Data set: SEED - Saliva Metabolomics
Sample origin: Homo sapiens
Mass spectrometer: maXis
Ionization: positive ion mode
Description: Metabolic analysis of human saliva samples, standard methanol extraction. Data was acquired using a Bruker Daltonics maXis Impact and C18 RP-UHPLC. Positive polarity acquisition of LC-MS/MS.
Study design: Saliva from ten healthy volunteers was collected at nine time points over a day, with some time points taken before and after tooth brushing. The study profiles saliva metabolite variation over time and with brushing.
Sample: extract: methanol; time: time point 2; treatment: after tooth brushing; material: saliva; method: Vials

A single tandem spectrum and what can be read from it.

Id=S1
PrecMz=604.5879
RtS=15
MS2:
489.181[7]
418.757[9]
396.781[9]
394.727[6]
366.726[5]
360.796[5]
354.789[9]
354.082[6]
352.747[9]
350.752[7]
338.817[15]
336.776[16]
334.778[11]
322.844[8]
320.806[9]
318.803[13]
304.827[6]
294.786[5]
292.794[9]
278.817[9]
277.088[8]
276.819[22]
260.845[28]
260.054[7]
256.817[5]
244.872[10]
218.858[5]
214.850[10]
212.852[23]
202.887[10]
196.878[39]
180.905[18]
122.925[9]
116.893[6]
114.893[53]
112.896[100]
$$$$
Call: Likely inorganic or metal-containing ion. Confidence 0.80.
